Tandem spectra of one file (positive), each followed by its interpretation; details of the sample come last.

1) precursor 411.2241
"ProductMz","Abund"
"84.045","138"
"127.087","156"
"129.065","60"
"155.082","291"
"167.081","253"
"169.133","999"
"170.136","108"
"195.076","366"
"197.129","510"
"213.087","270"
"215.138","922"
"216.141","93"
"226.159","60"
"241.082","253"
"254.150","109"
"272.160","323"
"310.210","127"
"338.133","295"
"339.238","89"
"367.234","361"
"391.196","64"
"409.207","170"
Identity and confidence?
Neutral losses: CO2 to 367.234. By mass alone: 84.045 C4H6NO+. Observed at 3.7 min.

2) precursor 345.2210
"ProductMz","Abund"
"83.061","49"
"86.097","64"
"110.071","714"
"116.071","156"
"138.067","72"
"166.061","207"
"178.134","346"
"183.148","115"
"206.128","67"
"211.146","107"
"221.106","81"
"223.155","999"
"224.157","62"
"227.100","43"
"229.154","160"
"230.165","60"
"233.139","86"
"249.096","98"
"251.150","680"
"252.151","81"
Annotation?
Likely magnesium adduct ion: MgC13H34N2O5Na+. Observed at 3.7 min.

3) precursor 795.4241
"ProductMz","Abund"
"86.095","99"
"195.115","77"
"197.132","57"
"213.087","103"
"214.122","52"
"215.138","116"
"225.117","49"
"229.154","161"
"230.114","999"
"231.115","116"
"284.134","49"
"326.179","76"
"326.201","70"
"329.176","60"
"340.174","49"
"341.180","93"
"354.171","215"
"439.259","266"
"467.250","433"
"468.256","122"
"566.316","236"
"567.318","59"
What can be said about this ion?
C36H59N8O12+; most likely C36H58N8O12 as [M+H]+. No structure assigned. Observed at 3.7 min.
Possible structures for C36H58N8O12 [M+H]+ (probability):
  CCC(C)C(NC(=O)C(CCC(=O)O)NC(=O)C(CC(C)C)NC(=O)C1CCC(=O)N1)C(=O)NC(C(=O)N1CCCC1C(=O)NC(CC(N)=O)C(=O)O)C(C)C (in silico) (8%)
  CCC(C)C(NC(=O)C1CCC(=O)N1)C(=O)NC(CCC(=O)O)C(=O)NC(C(=O)NC(C(=O)N1CCCC1C(=O)NC(CC(N)=O)C(=O)O)C(C)C)C(C)CC (in silico) (3%)
  other (89%)
Fragment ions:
  m/z 326.201 C11H28N5O6+
  m/z 225.117 C6H17N4O5+
  m/z 214.122 C14H16NO+
  m/z 197.132 C15H17+
  m/z 86.095 C5H12N+

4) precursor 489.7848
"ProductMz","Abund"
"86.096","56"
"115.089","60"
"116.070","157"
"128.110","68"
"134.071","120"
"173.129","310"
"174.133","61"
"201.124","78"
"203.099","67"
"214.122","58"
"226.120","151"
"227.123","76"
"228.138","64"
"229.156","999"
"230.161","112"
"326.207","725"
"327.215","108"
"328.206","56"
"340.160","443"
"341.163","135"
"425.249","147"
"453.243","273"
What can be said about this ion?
By mass alone: 116.070 C5H10NO2+, 86.096 C5H12N+. Observed at 3.7 min.

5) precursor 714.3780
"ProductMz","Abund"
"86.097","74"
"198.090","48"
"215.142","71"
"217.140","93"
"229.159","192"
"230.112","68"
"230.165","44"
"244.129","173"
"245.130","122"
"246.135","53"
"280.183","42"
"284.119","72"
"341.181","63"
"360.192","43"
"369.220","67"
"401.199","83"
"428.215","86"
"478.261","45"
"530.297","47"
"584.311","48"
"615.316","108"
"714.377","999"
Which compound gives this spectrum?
By mass alone: 86.097 C5H12N+. Possible markers: 86.097 (leucine or isoleucine immonium). Observed at 3.7 min.

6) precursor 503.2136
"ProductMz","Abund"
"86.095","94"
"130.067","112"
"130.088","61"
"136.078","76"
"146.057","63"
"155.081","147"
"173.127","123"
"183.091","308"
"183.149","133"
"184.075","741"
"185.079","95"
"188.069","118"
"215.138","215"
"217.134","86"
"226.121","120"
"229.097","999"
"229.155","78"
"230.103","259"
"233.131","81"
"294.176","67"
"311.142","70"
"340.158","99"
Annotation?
By mass alone: 130.088 C6H12NO2+, 86.095 C5H12N+. Observed at 3.7 min.

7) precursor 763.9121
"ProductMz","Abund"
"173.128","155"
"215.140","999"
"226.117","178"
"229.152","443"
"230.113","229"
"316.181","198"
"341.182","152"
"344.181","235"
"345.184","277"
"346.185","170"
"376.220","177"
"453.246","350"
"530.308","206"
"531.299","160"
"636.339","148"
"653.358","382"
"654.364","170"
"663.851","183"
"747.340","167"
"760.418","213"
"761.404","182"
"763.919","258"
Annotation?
Unknown. Observed at 3.7 min.

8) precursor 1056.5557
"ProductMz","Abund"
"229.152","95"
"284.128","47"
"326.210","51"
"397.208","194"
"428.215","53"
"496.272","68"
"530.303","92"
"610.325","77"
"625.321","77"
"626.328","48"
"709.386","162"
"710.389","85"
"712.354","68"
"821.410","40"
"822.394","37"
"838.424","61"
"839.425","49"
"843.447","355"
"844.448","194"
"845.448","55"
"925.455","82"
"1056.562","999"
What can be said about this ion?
Ion formula probably C46H78N11O17+. Observed at 3.7 min.

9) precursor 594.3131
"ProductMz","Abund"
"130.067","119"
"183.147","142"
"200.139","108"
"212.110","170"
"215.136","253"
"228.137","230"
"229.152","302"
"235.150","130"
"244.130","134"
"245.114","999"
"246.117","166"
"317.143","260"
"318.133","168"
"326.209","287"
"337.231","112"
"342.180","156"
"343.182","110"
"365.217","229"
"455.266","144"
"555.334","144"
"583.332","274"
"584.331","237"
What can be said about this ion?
Unknown. Observed at 3.8 min.

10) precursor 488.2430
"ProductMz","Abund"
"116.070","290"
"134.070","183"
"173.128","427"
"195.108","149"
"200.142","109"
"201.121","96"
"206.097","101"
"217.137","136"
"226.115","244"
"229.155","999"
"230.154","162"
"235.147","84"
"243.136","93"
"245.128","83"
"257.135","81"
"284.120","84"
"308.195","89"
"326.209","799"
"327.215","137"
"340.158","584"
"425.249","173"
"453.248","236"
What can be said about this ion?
By mass alone: 116.070 C5H10NO2+. Observed at 3.8 min.

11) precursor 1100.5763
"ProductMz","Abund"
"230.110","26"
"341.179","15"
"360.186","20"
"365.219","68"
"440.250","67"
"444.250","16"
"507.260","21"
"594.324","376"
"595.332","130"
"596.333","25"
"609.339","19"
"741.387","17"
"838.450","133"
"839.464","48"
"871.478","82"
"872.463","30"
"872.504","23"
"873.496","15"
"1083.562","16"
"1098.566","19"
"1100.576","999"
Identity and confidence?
The ion is C55H78N11O13+. Observed at 3.8 min.

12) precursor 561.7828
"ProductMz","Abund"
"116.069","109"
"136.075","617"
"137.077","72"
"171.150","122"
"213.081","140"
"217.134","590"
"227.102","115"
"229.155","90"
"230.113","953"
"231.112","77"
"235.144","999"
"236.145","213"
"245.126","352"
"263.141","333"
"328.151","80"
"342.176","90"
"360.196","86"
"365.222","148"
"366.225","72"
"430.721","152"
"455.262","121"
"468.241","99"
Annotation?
By mass alone: 116.069 C5H10NO2+. Observed at 3.8 min.

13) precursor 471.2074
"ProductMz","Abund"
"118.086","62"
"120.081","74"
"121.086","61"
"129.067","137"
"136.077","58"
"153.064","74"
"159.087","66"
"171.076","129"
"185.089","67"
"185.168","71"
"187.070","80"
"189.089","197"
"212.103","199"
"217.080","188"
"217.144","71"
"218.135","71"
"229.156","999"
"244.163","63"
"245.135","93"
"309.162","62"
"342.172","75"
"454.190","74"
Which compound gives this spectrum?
By mass alone: 118.086 C5H12NO2+. Observed at 3.9 min.

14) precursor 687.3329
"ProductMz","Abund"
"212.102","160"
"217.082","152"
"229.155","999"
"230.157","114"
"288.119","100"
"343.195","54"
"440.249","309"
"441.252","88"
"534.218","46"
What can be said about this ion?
No annotation. Observed at 3.9 min.

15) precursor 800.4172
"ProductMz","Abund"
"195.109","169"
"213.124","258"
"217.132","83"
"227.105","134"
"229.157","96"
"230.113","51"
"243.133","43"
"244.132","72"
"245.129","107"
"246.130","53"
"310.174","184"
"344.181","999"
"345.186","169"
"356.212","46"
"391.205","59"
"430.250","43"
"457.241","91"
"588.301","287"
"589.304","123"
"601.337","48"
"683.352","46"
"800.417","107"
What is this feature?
C39H58N7O11+; most likely C39H57N7O11 as [M+H]+. No structure assigned. Class: Carboxylic acids and derivatives. Observed at 3.9 min.
Fragment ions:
  m/z 800.417 C39H58N7O11+ (precursor)
  m/z 245.129 C14H17N2O2+
  m/z 217.132 C13H17N2O+
  m/z 213.124 C10H17N2O3+
  m/z 195.109 C5H15N4O4+

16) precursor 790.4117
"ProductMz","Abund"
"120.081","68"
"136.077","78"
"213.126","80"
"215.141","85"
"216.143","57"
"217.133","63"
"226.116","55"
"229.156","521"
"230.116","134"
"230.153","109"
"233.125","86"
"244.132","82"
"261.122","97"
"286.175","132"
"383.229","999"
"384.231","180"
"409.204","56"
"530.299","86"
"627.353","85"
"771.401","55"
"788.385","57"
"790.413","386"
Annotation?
[M+H]+ of C41H55N7O9; a weak lead is CCC(C)C(NC(=O)C1CCCN1C(=O)CNC(=O)C1CCCN1C(=O)C(Cc1ccccc1)NC(=O)C1CCCN1C(=O)C(N)Cc1ccc(O)cc1)C(=O)O or something close to it. Observed at 3.9 min.
Possible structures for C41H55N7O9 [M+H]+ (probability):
  CCC(C)C(NC(=O)C1CCCN1C(=O)CNC(=O)C1CCCN1C(=O)C(Cc1ccccc1)NC(=O)C1CCCN1C(=O)C(N)Cc1ccc(O)cc1)C(=O)O (68%)
  other (32%)
Fragment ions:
  m/z 790.413 C41H56N7O9+ (precursor)
  m/z 233.125 C8H17N4O4+
  m/z 230.153 C15H20NO+
  m/z 217.133 C13H17N2O+
  m/z 136.077 C8H10NO+
  m/z 120.081 C8H10N+

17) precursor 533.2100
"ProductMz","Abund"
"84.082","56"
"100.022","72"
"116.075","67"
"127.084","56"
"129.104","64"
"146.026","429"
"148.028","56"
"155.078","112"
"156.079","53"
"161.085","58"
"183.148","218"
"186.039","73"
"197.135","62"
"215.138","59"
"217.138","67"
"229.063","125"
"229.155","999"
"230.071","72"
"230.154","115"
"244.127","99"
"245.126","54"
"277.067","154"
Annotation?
By mass alone: 129.104 C6H13N2O+, 84.082 C5H10N+. Observed at 3.9 min.

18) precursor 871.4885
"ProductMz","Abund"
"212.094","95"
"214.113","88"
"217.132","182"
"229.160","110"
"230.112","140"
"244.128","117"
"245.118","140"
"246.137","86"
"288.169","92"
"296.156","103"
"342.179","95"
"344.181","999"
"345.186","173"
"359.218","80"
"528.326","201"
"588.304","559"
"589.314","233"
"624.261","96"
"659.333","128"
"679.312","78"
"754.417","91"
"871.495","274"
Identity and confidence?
Ion formula probably C43H67N8O11+. A better scan would help confirm this. Observed at 3.9 min.
Fragment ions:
  m/z 871.495 C43H67N8O11+ (precursor)
  m/z 296.156 C9H22N5O6+
  m/z 246.137 C12H16N5O+
  m/z 229.160 C16H21O+
  m/z 217.132 C13H17N2O+

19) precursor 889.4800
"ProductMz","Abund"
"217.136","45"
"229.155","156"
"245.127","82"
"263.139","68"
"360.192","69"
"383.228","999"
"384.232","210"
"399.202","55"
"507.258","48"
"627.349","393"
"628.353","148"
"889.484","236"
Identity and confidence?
[M+H]+ of C46H64N8O10; a weak lead is CCC(C)C(NC(=O)C1CCCN1C(=O)CNC(=O)C1CCCN1C(=O)C(Cc1ccccc1)NC(=O)C1CCCN1C(=O)C(Cc1ccc(O)cc1)NC(=O)C(N)C(C)C)C(=O)O or something close to it. Class: Carboxylic acids and derivatives. Observed at 4.0 min.
Possible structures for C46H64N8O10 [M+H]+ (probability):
  CCC(C)C(NC(=O)C1CCCN1C(=O)CNC(=O)C1CCCN1C(=O)C(Cc1ccccc1)NC(=O)C1CCCN1C(=O)C(Cc1ccc(O)cc1)NC(=O)C(N)C(C)C)C(=O)O (38%)
  other (62%)
Fragment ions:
  m/z 889.484 C46H65N8O10+ (precursor)
  m/z 263.139 C14H19N2O3+
  m/z 229.155 C11H21N2O3+
  m/z 217.136 C13H17N2O+

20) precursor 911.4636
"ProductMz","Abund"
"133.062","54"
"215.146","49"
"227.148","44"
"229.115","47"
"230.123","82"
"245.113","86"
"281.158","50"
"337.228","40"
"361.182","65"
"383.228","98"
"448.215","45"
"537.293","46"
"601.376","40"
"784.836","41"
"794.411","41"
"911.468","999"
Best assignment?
[M+Na]+ of C46H64N8O10; a weak lead is CCC(C)C(NC(=O)C1CCCN1C(=O)CNC(=O)C1CCCN1C(=O)C(Cc1ccccc1)NC(=O)C1CCCN1C(=O)C(Cc1ccc(O)cc1)NC(=O)C(N)C(C)C)C(=O)O or something close to it. Class: Carboxylic acids and derivatives. Another ion of the same compound would help confirm this. Observed at 4.1 min.
Fragment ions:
  m/z 911.468 C46H64N8NaO10+ (precursor)
  m/z 215.146 C7H20N4NaO2+

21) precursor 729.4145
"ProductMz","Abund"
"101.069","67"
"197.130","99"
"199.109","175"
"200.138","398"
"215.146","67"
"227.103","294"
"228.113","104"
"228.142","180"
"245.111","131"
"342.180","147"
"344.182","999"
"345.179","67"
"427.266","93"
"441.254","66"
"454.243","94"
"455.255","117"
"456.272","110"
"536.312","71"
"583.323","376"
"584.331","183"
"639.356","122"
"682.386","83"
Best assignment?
By mass alone: 101.069 C4H9N2O+. Observed at 4.5 min.

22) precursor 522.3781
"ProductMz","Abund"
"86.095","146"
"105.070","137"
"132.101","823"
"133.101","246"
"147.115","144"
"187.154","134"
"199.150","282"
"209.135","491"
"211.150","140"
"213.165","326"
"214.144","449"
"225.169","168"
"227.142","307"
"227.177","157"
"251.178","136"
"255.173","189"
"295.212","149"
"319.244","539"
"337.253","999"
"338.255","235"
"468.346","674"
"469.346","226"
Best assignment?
The ion is C30H52NO6+. Class: Steroids and steroid derivatives. Observed at 5.5 min.
Fragment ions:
  m/z 468.346 C30H46NO3+ (3 H2O lost)
  m/z 319.244 C17H35O5+
  m/z 295.212 C14H31O6+
  m/z 255.173 C18H23O+
  m/z 251.178 C19H23+
  m/z 227.177 C17H23+
  m/z 227.142 C16H19O+
  m/z 214.144 C11H20NO3+
  m/z 213.165 C16H21+
  m/z 211.150 C16H19+
  m/z 209.135 C16H17+
  m/z 199.150 C15H19+
  m/z 147.115 C11H15+
  m/z 133.101 C10H13+
  m/z 132.101 C6H14NO2+
  m/z 105.070 C8H9+
  m/z 86.095 C5H12N+

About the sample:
MS platform: maXis
Treatment: Leucochoic acid
Setting: bioreactor
Time: 0 h
Data set: Bile Acid Bioreactor Samples
Repository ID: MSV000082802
